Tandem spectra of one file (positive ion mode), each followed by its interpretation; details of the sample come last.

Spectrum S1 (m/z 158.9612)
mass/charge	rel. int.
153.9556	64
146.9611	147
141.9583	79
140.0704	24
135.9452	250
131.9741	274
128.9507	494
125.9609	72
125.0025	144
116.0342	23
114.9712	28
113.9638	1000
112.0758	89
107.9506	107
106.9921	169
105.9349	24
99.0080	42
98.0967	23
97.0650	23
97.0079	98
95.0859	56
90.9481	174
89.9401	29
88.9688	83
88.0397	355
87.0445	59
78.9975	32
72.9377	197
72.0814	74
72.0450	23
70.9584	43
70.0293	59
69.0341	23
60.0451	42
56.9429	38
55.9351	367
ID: Reads as inorganic or metal-containing ion. (p = 0.80). Observed at 29 s.

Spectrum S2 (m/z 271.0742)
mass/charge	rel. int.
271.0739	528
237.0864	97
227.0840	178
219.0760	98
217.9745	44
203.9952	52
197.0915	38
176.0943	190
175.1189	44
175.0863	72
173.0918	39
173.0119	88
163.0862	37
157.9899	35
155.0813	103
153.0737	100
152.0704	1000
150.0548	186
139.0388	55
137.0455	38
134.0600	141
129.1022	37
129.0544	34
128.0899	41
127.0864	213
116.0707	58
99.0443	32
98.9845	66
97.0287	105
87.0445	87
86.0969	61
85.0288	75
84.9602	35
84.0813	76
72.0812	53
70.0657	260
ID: C11H15N2O4S+; most likely C11H14N2O4S as [M+H]+. No structure assigned. (p = 0.75). Observed at 29 s.
Assigned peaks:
- 271.0739: C11H15N2O4S+ precursor
- 237.0864: C11H13N2O4+ (H2S lost)
- 219.0760: C11H11N2O3+ (H4OS lost)
- 176.0943: C10H12N2O+•
- 175.0863: C10H11N2O+ (CH4O3S lost)
- 155.0813: C7H11N2O2+
- 152.0704: C8H10NO2+
- 150.0548: C8H8NO2+
- 139.0388: C7H7O3+
- 134.0600: C8H8NO+
- 127.0864: C6H11N2O+
- 116.0707: C5H10NO2+
- 97.0287: C5H5O2+
- 87.0445: C4H7O2+
- 86.0969: C5H12N+
- 85.0288: C4H5O2+
- 84.0813: C5H10N+
- 72.0812: C4H10N+
- 70.0657: C4H8N+
Structure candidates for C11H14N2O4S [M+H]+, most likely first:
- Cc1ncc(CO)c(C2NC(C(=O)O)CS2)c1O: 0.23
- Cc1ncc(CO)c(C=NC(CS)C(=O)O)c1O (in silico): 0.04
- not listed: 0.73

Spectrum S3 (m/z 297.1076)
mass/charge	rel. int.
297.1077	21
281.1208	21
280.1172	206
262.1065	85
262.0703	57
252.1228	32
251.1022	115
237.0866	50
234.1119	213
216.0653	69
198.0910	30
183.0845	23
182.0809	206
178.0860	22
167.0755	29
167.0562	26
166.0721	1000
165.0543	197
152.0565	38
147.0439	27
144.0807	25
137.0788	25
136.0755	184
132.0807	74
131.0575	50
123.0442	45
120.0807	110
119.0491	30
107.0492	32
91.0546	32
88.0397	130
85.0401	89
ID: [M+H]+ of C13H16N2O6; a weak lead is Aspartyltyrosine, NC(CC(=O)O)C(=O)NC(Cc1ccc(O)cc1)C(=O)O or something close to it. Likely class: Carboxylic acids and derivatives. (p = 0.61). Observed at 30 s.
Assigned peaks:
- 297.1077: C13H17N2O6+ precursor
- 251.1022: C12H15N2O4+ (CH2O2 lost)
- 237.0866: C11H13N2O4+ (C2H4O2 lost)
- 216.0653: C12H10NO3+ (CH7NO3 lost)
- 182.0809: C9H12NO3+
- 166.0721: C5H12NO5+
- 165.0543: C9H9O3+
- 136.0755: C8H10NO+
- 132.0807: C9H10N+
- 123.0442: C7H7O2+
- 120.0807: C8H10N+
- 88.0397: C3H6NO2+
- 85.0401: C3H5N2O+
Structure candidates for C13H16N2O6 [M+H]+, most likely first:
- Aspartyltyrosine, NC(CC(=O)O)C(=O)NC(Cc1ccc(O)cc1)C(=O)O: 0.61
- NC(CC(=O)NC(Cc1ccc(O)cc1)C(=O)O)C(=O)O: 0.08
- not listed: 0.31

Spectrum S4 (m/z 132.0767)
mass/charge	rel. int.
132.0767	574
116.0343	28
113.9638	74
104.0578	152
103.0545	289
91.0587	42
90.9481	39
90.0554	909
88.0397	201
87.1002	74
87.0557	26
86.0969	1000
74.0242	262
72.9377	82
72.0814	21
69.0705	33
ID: Ion formula C4H10N3O2+; adduct and structure open. Likely class: Carboxylic acids and derivatives. (p = 1.00). Observed at 31 s.
Assigned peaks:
- 132.0767: C4H10N3O2+ precursor
- 90.0554: C3H8NO2+ (CH2N2 lost)
- 88.0397: C3H6NO2+ (CH4N2 lost)
- 74.0242: C2H4NO2+ (C2H6N2 lost)

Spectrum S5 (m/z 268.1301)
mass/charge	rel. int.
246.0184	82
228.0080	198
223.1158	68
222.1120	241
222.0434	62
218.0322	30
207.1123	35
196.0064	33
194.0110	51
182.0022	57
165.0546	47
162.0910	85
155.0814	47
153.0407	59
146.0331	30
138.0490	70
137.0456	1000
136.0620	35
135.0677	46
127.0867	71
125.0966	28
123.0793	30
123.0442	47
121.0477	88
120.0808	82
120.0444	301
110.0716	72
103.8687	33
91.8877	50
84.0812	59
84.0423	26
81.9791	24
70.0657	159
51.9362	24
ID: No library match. No formula scored well. Small ions: 127.0867 C6H11N2O+, 120.0808 C8H10N+, 110.0716 C5H8N3+, 84.0812 C5H10N+, 70.0657 C4H8N+. Observed at 31 s.

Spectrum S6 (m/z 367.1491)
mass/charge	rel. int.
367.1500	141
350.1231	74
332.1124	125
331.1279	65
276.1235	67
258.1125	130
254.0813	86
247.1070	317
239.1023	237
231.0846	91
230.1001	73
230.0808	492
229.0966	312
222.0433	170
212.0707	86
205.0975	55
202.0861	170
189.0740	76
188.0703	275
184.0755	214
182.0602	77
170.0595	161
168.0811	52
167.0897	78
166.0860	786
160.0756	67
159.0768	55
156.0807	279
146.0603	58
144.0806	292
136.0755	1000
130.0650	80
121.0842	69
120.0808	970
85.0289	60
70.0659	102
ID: C17H23N2O7+; most likely C17H22N2O7 as [M+H]+. No structure assigned. (p = 0.79). Observed at 31 s.
Assigned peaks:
- 367.1500: C17H23N2O7+ precursor
- 350.1231: C17H20NO7+ (NH3 lost)
- 276.1235: C15H18NO4+ (C2H5NO3 lost)
- 258.1125: C15H16NO3+
- 254.0813: C15H12NO3+
- 239.1023: C11H15N2O4+
- 230.0808: C13H12NO3+
- 229.0966: C13H13N2O2+
- 205.0975: C11H13N2O2+
- 202.0861: C12H12NO2+
- 188.0703: C11H10NO2+
- 184.0755: C12H10NO+
- 182.0602: C12H8NO+
- 170.0595: C11H8NO+
- 168.0811: C12H10N+
- 166.0860: C9H12NO2+
- 160.0756: C10H10NO+
- 159.0768: C6H11N2O3+
- 156.0807: C11H10N+
- 146.0603: C9H8NO+
- 144.0806: C10H10N+
- 136.0755: C8H10NO+
- 130.0650: C9H8N+
- 120.0808: C8H10N+
- 85.0289: C4H5O2+
- 70.0659: C4H8N+
Structure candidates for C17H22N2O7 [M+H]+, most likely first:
- Tryptophan 2-C-mannoside, NC(Cc1c(C2OC(CO)C(O)C(O)C2O)[nH]c2ccccc12)C(=O)O: 0.28
- 1-beta-D-Glucopyranosyl-L-tryptophan, NC(Cc1cn(C2OC(CO)C(O)C(O)C2O)c2ccccc12)C(=O)O: 0.07
- not listed: 0.65

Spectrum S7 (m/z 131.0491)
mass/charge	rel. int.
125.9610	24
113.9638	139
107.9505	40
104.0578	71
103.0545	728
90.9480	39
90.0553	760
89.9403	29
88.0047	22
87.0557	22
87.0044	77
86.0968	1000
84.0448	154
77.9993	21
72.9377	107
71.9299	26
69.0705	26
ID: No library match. No formula scored well. Neutral losses: CO to 103.0545. Small ions: 103.0545 C8H7+. Observed at 32 s.

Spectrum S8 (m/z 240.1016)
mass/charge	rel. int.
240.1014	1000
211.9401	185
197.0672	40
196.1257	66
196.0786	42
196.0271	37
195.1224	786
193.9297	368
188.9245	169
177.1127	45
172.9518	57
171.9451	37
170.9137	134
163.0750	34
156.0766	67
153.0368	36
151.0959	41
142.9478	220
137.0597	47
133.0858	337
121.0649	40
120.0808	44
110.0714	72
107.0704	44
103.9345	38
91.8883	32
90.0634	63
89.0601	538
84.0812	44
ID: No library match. No formula scored well. Small ions: 133.0858 C6H13O3+, 121.0649 C8H9O+, 120.0808 C8H10N+, 110.0714 C5H8N3+, 107.0704 C4H11O3+, 89.0601 C4H9O2+, 84.0812 C5H10N+. Observed at 32 s.

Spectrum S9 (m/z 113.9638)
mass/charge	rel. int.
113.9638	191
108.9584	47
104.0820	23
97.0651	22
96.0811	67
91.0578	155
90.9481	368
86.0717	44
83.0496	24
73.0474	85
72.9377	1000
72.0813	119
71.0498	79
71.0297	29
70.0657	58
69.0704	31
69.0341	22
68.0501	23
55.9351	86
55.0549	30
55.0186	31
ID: Likely iron adduct ion: FeC2H4NO+. (p = 0.97). Observed at 34 s.

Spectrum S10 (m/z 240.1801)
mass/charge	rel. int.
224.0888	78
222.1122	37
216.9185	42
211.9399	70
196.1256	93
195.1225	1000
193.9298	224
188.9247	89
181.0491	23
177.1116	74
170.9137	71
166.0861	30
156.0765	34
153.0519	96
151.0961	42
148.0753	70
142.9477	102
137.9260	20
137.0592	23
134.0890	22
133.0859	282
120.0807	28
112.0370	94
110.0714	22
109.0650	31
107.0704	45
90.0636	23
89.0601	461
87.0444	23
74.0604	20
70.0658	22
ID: [M+NH4]+ of C10H22O5; best candidate, uncertain: 3,6,9,12-Tetraoxatetradecan-1-ol, CCOCCOCCOCCOCCO. Likely class: Organooxygen compounds. (p = 0.60). Observed at 35 s.
Assigned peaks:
- 195.1225: C8H19O5+ (C2H7N lost)
- 177.1116: C8H17O4+ (C2H9NO lost)
- 151.0961: C6H15O4+ (C4H11NO lost)
- 107.0704: C4H11O3+
- 89.0601: C4H9O2+
Structure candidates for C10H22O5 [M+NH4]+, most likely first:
- 3,6,9,12-Tetraoxatetradecan-1-ol, CCOCCOCCOCCOCCO: 0.60
- not listed: 0.40

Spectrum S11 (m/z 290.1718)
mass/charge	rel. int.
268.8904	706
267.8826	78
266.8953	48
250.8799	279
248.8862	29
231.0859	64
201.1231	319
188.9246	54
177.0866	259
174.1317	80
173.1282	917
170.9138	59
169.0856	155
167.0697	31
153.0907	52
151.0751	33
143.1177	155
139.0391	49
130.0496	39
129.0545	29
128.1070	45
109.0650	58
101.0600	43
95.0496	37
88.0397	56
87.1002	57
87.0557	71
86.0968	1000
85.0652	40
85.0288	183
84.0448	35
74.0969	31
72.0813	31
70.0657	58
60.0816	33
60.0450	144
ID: C12H24N3O5+; most likely C12H23N3O5 as [M+H]+. No structure assigned. (p = 0.89). Observed at 35 s.
Assigned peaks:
- 201.1231: C9H17N2O3+ (C3H7NO2 lost)
- 177.0866: C6H13N2O4+
- 173.1282: C8H17N2O2+
- 169.0856: C9H13O3+
- 153.0907: C9H13O2+
- 143.1177: C7H15N2O+
- 139.0391: C7H7O3+
- 128.1070: C7H14NO+
- 109.0650: C7H9O+
- 101.0600: C5H9O2+
- 88.0397: C3H6NO2+
- 87.0557: C3H7N2O+
- 86.0968: C5H12N+
- 85.0652: C5H9O+
- 85.0288: C4H5O2+
- 70.0657: C4H8N+
- 60.0450: C2H6NO+

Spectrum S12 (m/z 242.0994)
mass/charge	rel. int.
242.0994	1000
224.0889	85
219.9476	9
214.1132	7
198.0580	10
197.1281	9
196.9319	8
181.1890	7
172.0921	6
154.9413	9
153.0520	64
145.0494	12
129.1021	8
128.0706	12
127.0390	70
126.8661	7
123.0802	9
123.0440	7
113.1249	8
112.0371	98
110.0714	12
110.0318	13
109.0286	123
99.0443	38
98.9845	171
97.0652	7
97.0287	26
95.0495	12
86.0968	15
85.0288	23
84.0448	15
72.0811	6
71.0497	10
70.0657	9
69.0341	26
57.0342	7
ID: [M+Na]+ of C9H17NO5, probably pantothenic acid, CC(C)(CO)C(O)C(=O)NCCC(=O)O. (p = 0.79). Observed at 37 s.
Assigned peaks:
- 242.0994: C9H17NNaO5+ precursor
- 224.0889: C9H15NNaO4+ (H2O lost)
- 153.0520: C6H10NaO3+ (C3H7NO2 lost)
- 145.0494: C6H9O4+ (C3H8NNaO lost)
- 128.0706: C6H10NO2+
- 127.0390: C6H7O3+
- 123.0802: C8H11O+
- 123.0440: C7H7O2+
- 112.0371: C3H7NNaO2+
- 109.0286: C6H5O2+
- 99.0443: C5H7O2+
- 97.0652: C6H9O+
- 97.0287: C5H5O2+
- 95.0495: C6H7O+
- 86.0968: C5H12N+
- 85.0288: C4H5O2+
- 84.0448: C4H6NO+
- 71.0497: C4H7O+
- 70.0657: C4H8N+
- 69.0341: C4H5O+
- 57.0342: C3H5O+
Structure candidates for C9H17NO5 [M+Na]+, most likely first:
- pantothenic acid, CC(C)(CO)C(O)C(=O)NCCC(=O)O: 0.79
- not listed: 0.21

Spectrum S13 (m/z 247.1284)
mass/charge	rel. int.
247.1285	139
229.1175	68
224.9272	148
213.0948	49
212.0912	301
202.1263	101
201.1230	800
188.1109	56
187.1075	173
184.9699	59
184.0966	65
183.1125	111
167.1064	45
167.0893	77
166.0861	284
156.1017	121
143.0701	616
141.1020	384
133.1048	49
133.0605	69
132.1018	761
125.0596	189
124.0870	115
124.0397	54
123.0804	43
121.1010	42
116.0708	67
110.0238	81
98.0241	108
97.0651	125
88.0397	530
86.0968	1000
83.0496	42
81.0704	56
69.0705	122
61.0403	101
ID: [M+H]+ of C10H18N2O5; a weak lead is aspartylleucine, CC(C)CC(NC(=O)C(N)CC(=O)O)C(=O)O or something close to it. Likely class: Carboxylic acids and derivatives. (p = 0.59). Observed at 37 s.
Assigned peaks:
- 247.1285: C10H19N2O5+ precursor
- 212.0912: C10H14NO4+ (H2O + NH3 lost)
- 201.1230: C9H17N2O3+ (CH2O2 lost)
- 187.1075: C8H15N2O3+ (C2H4O2 lost)
- 184.0966: C9H14NO3+ (CH5NO2 lost)
- 183.1125: C9H15N2O2+ (CH2O2 + H2O lost)
- 166.0861: C9H12NO2+ (CH7NO3 lost)
- 156.1017: C8H14NO2+ (C2H5NO3 lost)
- 143.0701: C7H11O3+
- 141.1020: C7H13N2O+
- 133.0605: C4H9N2O3+
- 132.1018: C6H14NO2+
- 125.0596: C7H9O2+
- 124.0397: C6H6NO2+
- 123.0804: C8H11O+
- 121.1010: C9H13+
- 116.0708: C5H10NO2+
- 110.0238: C5H4NO2+
- 98.0241: C4H4NO2+
- 97.0651: C6H9O+
- 88.0397: C3H6NO2+
- 86.0968: C5H12N+
- 83.0496: C5H7O+
- 81.0704: C6H9+
- 69.0705: C5H9+
Structure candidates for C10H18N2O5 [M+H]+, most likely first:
- aspartylleucine, CC(C)CC(NC(=O)C(N)CC(=O)O)C(=O)O: 0.59
- Asp-Ile, CCC(C)C(NC(=O)C(N)CC(=O)O)C(=O)O: 0.11
- not listed: 0.30

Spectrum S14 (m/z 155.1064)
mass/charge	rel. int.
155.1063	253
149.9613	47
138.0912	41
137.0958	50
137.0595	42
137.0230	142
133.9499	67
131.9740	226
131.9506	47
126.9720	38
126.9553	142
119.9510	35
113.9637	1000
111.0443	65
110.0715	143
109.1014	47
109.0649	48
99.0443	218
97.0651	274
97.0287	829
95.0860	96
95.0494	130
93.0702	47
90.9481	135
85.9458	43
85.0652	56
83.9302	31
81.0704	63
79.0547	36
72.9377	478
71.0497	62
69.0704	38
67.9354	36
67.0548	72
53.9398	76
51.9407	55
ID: Ion formula C9H15O2+; adduct and structure open. This scan alone may not settle the call. Much of the strong signal is not assigned to this ion. Observed at 37 s.

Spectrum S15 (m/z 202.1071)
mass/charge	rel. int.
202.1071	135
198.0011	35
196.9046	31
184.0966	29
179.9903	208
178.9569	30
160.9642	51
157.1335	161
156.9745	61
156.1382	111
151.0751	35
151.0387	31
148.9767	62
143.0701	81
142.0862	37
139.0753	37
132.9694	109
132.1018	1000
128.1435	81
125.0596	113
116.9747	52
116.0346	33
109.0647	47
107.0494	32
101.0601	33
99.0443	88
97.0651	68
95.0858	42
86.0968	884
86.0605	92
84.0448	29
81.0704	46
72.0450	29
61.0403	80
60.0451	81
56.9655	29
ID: C9H16NO4+; most likely C9H15NO4 as [M+H]+. No structure assigned. Likely class: Carboxylic acids and derivatives. (p = 0.75). Observed at 38 s.
Assigned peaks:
- 202.1071: C9H16NO4+ precursor
- 143.0701: C7H11O3+ (C2H5NO lost)
- 132.1018: C6H14NO2+ (C3H2O2 lost)
- 125.0596: C7H9O2+ (C2H7NO2 lost)
- 109.0647: C7H9O+ (C2H7NO3 lost)
- 99.0443: C5H7O2+
- 97.0651: C6H9O+
- 95.0858: C7H11+
- 86.0968: C5H12N+
- 86.0605: C4H8NO+
- 81.0704: C6H9+
- 60.0451: C2H6NO+

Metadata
Species: Homo sapiens
Acquired on: Q Exactive
Study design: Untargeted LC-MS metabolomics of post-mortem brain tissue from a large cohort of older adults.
Material: brain tissue
Title: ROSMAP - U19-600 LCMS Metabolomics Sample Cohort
